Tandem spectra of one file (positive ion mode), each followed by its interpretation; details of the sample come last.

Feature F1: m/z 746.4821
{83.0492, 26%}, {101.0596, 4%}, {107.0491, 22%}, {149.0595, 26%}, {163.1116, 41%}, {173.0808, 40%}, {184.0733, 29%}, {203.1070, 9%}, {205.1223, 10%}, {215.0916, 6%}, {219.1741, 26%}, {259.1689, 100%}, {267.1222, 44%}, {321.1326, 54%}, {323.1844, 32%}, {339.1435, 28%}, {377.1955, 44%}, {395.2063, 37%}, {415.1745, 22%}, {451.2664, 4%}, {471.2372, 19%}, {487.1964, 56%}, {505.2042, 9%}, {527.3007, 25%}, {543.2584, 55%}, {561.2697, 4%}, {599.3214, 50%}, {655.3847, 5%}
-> Ion C42H68NO10+, likely [M+NH4]+ of C42H64O10; structure open. Likely class: Benzene and substituted derivatives. Retention 383 s.
Structure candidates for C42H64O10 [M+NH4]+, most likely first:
- CC(C)(C)c1cc(CCC(=O)OCC(CO)(COC(=O)CCO)COC(=O)CCc2cc(C(C)(C)C)c(O)c(C(C)(C)C)c2)cc(C(C)(C)C)c1O (in silico): 0.06
- CC(C)(C)c1cc(CCC(=O)OCC(CO)(COCCC(=O)O)COC(=O)CCc2cc(C(C)(C)C)c(O)c(C(C)(C)C)c2)cc(C(C)(C)C)c1O (in silico): 0.06
- none of these: 0.88
Peak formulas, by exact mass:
- 561.2697 = C30H41O10+
- 527.3007 = C31H43O7+
- 505.2042 = C26H33O10+
- 471.2372 = C27H35O7+
- 415.1745 = C23H27O7+
- 395.2063 = C21H31O7+
- 377.1955 = C21H29O6+
- 339.1435 = C17H23O7+
- 323.1844 = C18H27O5+
- 321.1326 = C17H21O6+
- 267.1222 = C14H19O5+
- 259.1689 = C17H23O2+
- 219.1741 = C15H23O+
- 215.0916 = C10H15O5+
- 205.1223 = C13H17O2+
- 203.1070 = C13H15O2+
- 184.0733 = C9H12O4+•
- 173.0808 = C8H13O4+
- 163.1116 = C11H15O+
- 149.0595 = C9H9O2+
- 107.0491 = C7H7O+
- 101.0596 = C5H9O2+
- 83.0492 = C5H7O+

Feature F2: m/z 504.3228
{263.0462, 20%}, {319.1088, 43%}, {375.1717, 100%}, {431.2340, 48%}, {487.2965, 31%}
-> [M+NH4]+ of C29H43O4P; best candidate, uncertain: CC(C)(C)c1cc2c(c(C(C)(C)C)c1)OP(=O)(O)Oc1c(cc(C(C)(C)C)cc1C(C)(C)C)C2. Retention 368 s.
Structure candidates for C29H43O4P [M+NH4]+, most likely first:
- CC(C)(C)c1cc2c(c(C(C)(C)C)c1)OP(=O)(O)Oc1c(cc(C(C)(C)C)cc1C(C)(C)C)C2: 0.63
- none of these: 0.37
Peak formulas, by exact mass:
- 487.2965 = C29H44O4P+ (NH3 lost)
- 431.2340 = C25H36O4P+ (C4H11N lost)
- 375.1717 = C21H28O4P+
- 319.1088 = C17H20O4P+
- 263.0462 = C13H12O4P+

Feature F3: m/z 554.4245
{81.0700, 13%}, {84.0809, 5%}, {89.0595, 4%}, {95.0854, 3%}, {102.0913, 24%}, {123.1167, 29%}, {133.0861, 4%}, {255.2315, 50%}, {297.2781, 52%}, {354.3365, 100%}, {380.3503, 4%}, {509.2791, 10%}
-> Composition C28H60NO9+; not identified further. Retention 366 s.
Peak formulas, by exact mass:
- 297.2781 = C19H37O2+
- 255.2315 = C16H31O2+
- 133.0861 = C6H13O3+
- 123.1167 = C9H15+
- 81.0700 = C6H9+

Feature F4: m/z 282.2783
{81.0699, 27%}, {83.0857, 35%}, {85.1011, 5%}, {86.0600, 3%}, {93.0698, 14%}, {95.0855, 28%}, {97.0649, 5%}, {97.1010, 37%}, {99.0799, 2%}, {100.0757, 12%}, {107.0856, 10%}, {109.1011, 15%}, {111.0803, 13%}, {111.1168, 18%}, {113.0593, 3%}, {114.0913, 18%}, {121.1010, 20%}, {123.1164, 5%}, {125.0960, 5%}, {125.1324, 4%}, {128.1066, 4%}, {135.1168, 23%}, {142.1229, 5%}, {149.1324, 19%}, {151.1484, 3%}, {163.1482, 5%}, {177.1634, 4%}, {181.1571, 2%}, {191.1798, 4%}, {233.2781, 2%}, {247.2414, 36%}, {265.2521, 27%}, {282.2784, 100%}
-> A weak lead: FA 18:1 amide, C18H35NO, [M+H]+. Retention 381 s.
Peak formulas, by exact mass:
- 282.2784 = precursor
- 265.2521 = C18H33O+ (NH3 lost)
- 247.2414 = C18H31+ (H2O + NH3 lost)
- 151.1484 = C11H19+
- 149.1324 = C11H17+
- 142.1229 = C8H16NO+
- 135.1168 = C10H15+
- 128.1066 = C7H14NO+
- 125.1324 = C9H17+
- 125.0960 = C8H13O+
- 123.1164 = C9H15+
- 121.1010 = C9H13+
- 114.0913 = C6H12NO+
- 111.1168 = C8H15+
- 111.0803 = C7H11O+
- 109.1011 = C8H13+
- 107.0856 = C8H11+
- 100.0757 = C5H10NO+
- 99.0799 = C6H11O+
- 97.1010 = C7H13+
- 97.0649 = C6H9O+
- 95.0855 = C7H11+
- 93.0698 = C7H9+
- 86.0600 = C4H8NO+
- 85.1011 = C6H13+
- 83.0857 = C6H11+
- 81.0699 = C6H9+

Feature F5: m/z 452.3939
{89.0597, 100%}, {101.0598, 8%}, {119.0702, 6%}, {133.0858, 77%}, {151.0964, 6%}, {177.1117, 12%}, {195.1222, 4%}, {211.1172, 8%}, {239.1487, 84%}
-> [M+NH4]+ of C24H50O6; probably CCCCCCCCCCCCCCOCCOCCOCCOCCOCCO or a near isomer. Likely class: Organooxygen compounds. Retention 382 s.
Structure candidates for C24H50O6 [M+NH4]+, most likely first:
- CCCCCCCCCCCCCCOCCOCCOCCOCCOCCO: 0.74
- none of these: 0.26
Peak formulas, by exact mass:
- 239.1487 = C10H23O6+
- 211.1172 = C8H19O6+
- 195.1222 = C8H19O5+
- 151.0964 = C6H15O4+
- 119.0702 = C5H11O3+
- 101.0598 = C5H9O2+

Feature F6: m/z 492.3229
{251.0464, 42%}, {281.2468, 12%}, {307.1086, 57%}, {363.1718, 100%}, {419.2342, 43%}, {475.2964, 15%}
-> [M+NH4]+ of C28H43O4P; best candidate, uncertain: bis(2,4-ditert-butylphenyl) hydrogen phosphate, CC(C)(C)c1ccc(OP(=O)(O)Oc2ccc(C(C)(C)C)cc2C(C)(C)C)c(C(C)(C)C)c1. Likely class: Organic phosphoric acids and derivatives. Retention 378 s.
Structure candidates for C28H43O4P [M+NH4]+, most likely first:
- bis(2,4-ditert-butylphenyl) hydrogen phosphate, CC(C)(C)c1ccc(OP(=O)(O)Oc2ccc(C(C)(C)C)cc2C(C)(C)C)c(C(C)(C)C)c1: 0.63
- bis(2,6-ditert-butylphenyl) hydrogen phosphate, CC(C)(C)c1cccc(C(C)(C)C)c1OP(=O)(O)Oc1c(C(C)(C)C)cccc1C(C)(C)C: 0.04
- bis(3,5-ditert-butylphenyl) hydrogen phosphate, CC(C)(C)c1cc(OP(=O)(O)Oc2cc(C(C)(C)C)cc(C(C)(C)C)c2)cc(C(C)(C)C)c1: 0.03
- none of these: 0.30
Peak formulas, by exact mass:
- 475.2964 = C28H44O4P+ (NH3 lost)
- 419.2342 = C24H36O4P+ (C4H11N lost)
- 363.1718 = C20H28O4P+
- 307.1086 = C16H20O4P+
- 251.0464 = C12H12O4P+

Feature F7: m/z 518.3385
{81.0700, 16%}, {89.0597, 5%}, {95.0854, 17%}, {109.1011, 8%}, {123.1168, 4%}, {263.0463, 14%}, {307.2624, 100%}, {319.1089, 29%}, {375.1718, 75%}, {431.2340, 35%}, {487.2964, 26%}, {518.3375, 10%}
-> Neutral losses: CH5N to 487.2964. Fragments with one fitting formula: 109.1011 C8H13+, 95.0854 C7H11+, 81.0700 C6H9+. Candidate ion formulas, none certain: C30H49NO4P+, score 0.27. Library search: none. Retention 382 s.

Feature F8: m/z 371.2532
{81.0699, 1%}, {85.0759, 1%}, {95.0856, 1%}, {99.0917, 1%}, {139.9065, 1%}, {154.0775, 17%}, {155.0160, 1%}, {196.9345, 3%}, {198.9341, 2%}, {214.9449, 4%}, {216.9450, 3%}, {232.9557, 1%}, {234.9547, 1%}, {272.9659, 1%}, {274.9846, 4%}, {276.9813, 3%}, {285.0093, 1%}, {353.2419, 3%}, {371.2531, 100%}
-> Neutral losses: H2O to 353.2419. Candidate ion formulas, none certain: C19H35N2O5+, score 0.51. The first would be C19H34N2O5 as [M+H]+. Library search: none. Retention 366 s.

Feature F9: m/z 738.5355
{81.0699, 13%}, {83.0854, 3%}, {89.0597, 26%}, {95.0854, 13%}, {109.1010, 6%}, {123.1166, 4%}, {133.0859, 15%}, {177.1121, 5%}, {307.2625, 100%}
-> Tentatively CCCCCC=CCC=CCCCCCCCC(=O)OCCOCCOCCOCCOCCOCCOCCOCCOCCOCCO or a related isomer (C38H72O12, [M+NH4]+). Retention 378 s.
Structure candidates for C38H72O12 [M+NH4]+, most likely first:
- CCCCCC=CCC=CCCCCCCCC(=O)OCCOCCOCCOCCOCCOCCOCCOCCOCCOCCO: 0.66
- none of these: 0.34
Peak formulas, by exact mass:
- 307.2625 = C20H35O2+
- 177.1121 = C8H17O4+
- 133.0859 = C6H13O3+
- 123.1166 = C9H15+
- 109.1010 = C8H13+
- 95.0854 = C7H11+
- 89.0597 = C4H9O2+
- 81.0699 = C6H9+

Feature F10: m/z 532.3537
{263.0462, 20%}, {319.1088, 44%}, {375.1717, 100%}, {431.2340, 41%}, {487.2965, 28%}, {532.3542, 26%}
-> Ion formula probably C24H54NO9S+. A better scan would help confirm this. Retention 363 s.

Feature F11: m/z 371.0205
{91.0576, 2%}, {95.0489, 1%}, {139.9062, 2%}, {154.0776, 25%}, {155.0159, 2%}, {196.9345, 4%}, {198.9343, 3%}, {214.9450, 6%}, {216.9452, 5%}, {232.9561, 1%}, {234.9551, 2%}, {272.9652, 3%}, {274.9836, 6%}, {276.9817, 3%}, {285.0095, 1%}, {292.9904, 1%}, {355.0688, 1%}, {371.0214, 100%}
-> Likely inorganic or metal-containing ion. Retention 368 s.

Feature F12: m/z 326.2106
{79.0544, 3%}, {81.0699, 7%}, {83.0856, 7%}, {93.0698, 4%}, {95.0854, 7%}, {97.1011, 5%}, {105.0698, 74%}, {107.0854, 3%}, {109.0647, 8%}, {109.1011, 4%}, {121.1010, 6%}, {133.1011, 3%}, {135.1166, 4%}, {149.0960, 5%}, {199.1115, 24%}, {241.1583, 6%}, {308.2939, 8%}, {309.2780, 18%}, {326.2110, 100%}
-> Ion formula probably C21H28NO2+. Retention 362 s.
Peak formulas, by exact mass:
- 326.2110 = precursor
- 241.1583 = C17H21O+ (C4H7NO lost)
- 199.1115 = C14H15O+
- 149.0960 = C10H13O+
- 135.1166 = C10H15+
- 121.1010 = C9H13+
- 109.1011 = C8H13+
- 109.0647 = C7H9O+
- 105.0698 = C8H9+
- 97.1011 = C7H13+
- 95.0854 = C7H11+
- 93.0698 = C7H9+
- 83.0856 = C6H11+
- 81.0699 = C6H9+

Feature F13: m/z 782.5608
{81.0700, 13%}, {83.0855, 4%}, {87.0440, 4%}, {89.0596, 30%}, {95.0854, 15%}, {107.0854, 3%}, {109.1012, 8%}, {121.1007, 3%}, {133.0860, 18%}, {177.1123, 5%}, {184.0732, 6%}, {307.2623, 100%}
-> Ion C40H80NO13+, likely [M+NH4]+ of C40H76O13; structure open. Retention 377 s.
Structure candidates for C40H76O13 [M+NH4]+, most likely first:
- CCCCCC=CCC=CCCCCCCCC(=O)OCCOCCOCCOCCOCCOCCOCCOCCOCCOCCOCCO (in silico): 0.20
- none of these: 0.80
Peak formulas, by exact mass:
- 307.2623 = C20H35O2+
- 177.1123 = C8H17O4+
- 133.0860 = C6H13O3+
- 109.1012 = C8H13+
- 95.0854 = C7H11+
- 89.0596 = C4H9O2+
- 81.0700 = C6H9+

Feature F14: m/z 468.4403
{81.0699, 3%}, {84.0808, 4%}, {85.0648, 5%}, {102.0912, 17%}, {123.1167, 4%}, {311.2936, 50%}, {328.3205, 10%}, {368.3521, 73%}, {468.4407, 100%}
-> [M+H]+ of C29H57NO3; probably CCCCCCCCCCCCCCCCCC(=O)OCCN1C(C)(C)CC(O)CC1(C)C or a near isomer. Likely class: Fatty Acyls. Retention 380 s.
Structure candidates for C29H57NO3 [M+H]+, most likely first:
- CCCCCCCCCCCCCCCCCC(=O)OCCN1C(C)(C)CC(O)CC1(C)C: 0.71
- none of these: 0.29
Peak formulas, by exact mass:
- 468.4407 = precursor
- 368.3521 = C23H46NO2+
- 328.3205 = C20H42NO2+
- 311.2936 = C20H39O2+
- 123.1167 = C9H15+
- 102.0912 = C5H12NO+
- 85.0648 = C5H9O+
- 84.0808 = C5H10N+

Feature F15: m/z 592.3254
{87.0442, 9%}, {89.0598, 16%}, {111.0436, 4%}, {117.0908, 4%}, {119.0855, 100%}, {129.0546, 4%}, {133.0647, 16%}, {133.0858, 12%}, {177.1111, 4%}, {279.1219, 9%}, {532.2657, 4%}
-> Fragments with one fitting formula: 119.0855 C9H11+, 89.0598 C4H9O2+, 87.0442 C4H7O2+. Possible markers: 89.0598 (polyethylene glycol unit). Candidate ion formulas, none certain: C35H46NO7+, score 0.23; C28H51NO10P+, score 0.12. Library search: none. Retention 362 s.

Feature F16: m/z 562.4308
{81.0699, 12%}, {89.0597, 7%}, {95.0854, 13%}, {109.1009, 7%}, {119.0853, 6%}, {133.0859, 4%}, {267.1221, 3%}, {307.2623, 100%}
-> Tentatively CCCCCC=CCC=CCCCCCCCC(=O)OCCOCCOCCOCCOCCOCCO or a related isomer (C30H56O8, [M+NH4]+). Likely class: Fatty Acyls. Retention 384 s.
Structure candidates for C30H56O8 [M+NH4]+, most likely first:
- CCCCCC=CCC=CCCCCCCCC(=O)OCCOCCOCCOCCOCCOCCO: 0.65
- none of these: 0.35
Peak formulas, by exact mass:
- 307.2623 = C20H35O2+
- 119.0853 = C9H11+
- 109.1009 = C8H13+
- 95.0854 = C7H11+
- 81.0699 = C6H9+

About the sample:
Sample origin: Homo sapiens
Mass spectrometer: Q Exactive
Material: tooth powder
Method: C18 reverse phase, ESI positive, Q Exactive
Extract: methanol-water (1:1)
Clinical group: no disease reported
Dataset: phase2 1000 teeth
